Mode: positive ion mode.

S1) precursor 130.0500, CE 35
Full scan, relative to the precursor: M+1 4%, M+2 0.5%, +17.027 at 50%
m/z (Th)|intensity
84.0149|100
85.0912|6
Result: Ion formula C5H8NO3+; adduct and structure open. This ion alone may not settle the call. Much of the strong signal is not assigned to this ion. tR 6.1 min.

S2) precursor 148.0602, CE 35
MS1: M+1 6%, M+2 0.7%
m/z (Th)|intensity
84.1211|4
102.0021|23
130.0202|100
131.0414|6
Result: Ion formula C5H10NO4+; adduct and structure open. This scan alone may not settle the call. Much of the strong signal is not assigned to this ion. tR 6.1 min.

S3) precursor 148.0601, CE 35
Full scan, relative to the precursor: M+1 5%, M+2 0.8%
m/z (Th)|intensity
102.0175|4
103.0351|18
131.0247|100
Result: Best ion formula, uncertain: C5H10NO4+. This ion alone may not settle the call. Much of the strong signal is not assigned to this ion. tR 6.0 min.

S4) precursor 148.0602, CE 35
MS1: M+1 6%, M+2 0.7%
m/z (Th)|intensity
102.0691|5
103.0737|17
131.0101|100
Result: Ion formula C5H10NO4+; adduct and structure open. This scan alone may not settle the call. Much of the strong signal is not assigned to this ion. tR 6.1 min.

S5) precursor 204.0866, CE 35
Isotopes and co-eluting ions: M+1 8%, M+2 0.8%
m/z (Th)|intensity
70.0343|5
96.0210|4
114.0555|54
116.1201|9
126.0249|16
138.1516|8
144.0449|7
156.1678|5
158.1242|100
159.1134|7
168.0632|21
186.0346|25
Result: Best ion formula, uncertain: C8H14NO5+. This scan alone may not settle the call. Much of the strong signal is not assigned to this ion. tR 6.3 min.

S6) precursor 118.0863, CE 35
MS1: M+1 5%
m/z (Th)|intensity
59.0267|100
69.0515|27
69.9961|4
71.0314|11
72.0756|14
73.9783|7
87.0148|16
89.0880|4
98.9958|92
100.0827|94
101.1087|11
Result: Best ion formula, uncertain: C5H12NO2+. Much of the strong signal is not assigned to this ion. tR 6.4 min.

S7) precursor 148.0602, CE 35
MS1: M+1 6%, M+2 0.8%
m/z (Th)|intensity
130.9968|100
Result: Ion formula C5H10NO4+; adduct and structure open. This scan alone may not settle the call. Much of the strong signal is not assigned to this ion. tR 6.1 min.

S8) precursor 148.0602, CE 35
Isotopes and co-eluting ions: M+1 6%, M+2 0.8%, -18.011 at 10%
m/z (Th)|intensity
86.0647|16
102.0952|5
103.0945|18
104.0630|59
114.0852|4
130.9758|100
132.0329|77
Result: Best ion formula, uncertain: C5H10NO4+. This ion alone may not settle the call. Much of the strong signal is not assigned to this ion. tR 6.0 min.

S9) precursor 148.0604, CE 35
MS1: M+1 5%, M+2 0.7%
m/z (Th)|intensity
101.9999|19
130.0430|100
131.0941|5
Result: Best ion formula, uncertain: C5H10NO4+. This scan alone may not settle the call. Much of the strong signal is not assigned to this ion. tR 6.2 min.

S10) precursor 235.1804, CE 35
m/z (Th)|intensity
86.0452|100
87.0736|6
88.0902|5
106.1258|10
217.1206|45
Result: Best ion formula, uncertain: C14H23N2O+. Much of the strong signal is not assigned to this ion. tR 6.5 min.

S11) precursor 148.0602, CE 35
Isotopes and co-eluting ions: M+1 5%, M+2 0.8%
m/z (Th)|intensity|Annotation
83.9968|4|
102.0573|20|
130.0502|100|C5H8NO3+ (H2O lost)
131.1184|5|
Result: C5H10NO4+; most likely C5H9NO4 as [M+H]+. No structure assigned. Estimated probability 0.73. tR 6.1 min.
Candidates for C5H9NO4 [M+H]+, with the chance of each: glutamic acid, NC(CCC(=O)O)C(=O)O (32%); 3-(Carboxymethylamino)propanoic acid, O=C(O)CCNCC(=O)O (3%); something else (65%)

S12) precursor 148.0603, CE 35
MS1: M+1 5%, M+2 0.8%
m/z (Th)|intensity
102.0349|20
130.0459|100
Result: Best ion formula, uncertain: C5H10NO4+. tR 6.1 min.

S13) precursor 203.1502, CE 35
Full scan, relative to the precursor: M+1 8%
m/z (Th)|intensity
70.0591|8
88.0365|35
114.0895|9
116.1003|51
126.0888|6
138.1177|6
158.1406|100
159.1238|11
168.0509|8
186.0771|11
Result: Best ion formula, uncertain: C8H19N4O2+. This scan alone may not settle the call. tR 6.4 min.

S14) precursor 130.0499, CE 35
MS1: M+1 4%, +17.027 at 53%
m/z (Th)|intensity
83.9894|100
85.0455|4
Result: Ion formula C5H8NO3+; adduct and structure open. This ion alone may not settle the call. Much of the strong signal is not assigned to this ion. tR 6.2 min.

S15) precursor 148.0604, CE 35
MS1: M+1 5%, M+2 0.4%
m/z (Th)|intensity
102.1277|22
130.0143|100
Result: Best ion formula, uncertain: C5H10NO4+. This scan alone may not settle the call. Much of the strong signal is not assigned to this ion. tR 6.3 min.

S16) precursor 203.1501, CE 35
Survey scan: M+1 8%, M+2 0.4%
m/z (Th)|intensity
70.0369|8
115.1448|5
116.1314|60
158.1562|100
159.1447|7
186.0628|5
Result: Best ion formula, uncertain: C8H19N4O2+. This scan alone may not settle the call. Much of the strong signal is not assigned to this ion. tR 6.5 min.

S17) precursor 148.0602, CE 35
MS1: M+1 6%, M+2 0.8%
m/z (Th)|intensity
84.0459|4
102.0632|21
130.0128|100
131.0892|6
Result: Ion formula C5H10NO4+; adduct and structure open. This ion alone may not settle the call. Much of the strong signal is not assigned to this ion. tR 6.0 min.

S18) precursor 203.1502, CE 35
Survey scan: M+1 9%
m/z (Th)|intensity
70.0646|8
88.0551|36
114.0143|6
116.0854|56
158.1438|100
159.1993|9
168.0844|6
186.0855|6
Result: Best ion formula, uncertain: C8H19N4O2+. This scan alone may not settle the call. Much of the strong signal is not assigned to this ion. tR 6.4 min.

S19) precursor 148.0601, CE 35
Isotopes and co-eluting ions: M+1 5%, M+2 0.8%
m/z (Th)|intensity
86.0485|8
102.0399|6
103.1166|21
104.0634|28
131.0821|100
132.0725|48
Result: Ion formula C5H10NO4+; adduct and structure open. This ion alone may not settle the call. Much of the strong signal is not assigned to this ion. tR 6.0 min.

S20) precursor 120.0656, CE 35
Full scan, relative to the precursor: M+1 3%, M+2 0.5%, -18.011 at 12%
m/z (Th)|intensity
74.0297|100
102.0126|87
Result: Best ion formula, uncertain: C4H10NO3+. This scan alone may not settle the call. Much of the strong signal is not assigned to this ion. tR 6.0 min.

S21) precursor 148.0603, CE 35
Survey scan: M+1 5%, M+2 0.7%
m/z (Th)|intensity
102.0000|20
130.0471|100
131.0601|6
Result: Best ion formula, uncertain: C5H10NO4+. tR 6.2 min.

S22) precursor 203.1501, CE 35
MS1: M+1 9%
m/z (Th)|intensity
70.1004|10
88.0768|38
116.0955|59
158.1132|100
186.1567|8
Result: Best ion formula, uncertain: C8H19N4O2+. This scan alone may not settle the call. Much of the strong signal is not assigned to this ion. tR 6.4 min.

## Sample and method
Species named by the depositors: Cucurbita maxima
MS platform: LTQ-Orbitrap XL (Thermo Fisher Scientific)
This injection: isolate: KDRI2022_SE67_CM0001; organism: Cucurbita maxima; tissue: fruit; treatment: raw
Study: LC-MS analysis of boiled squash
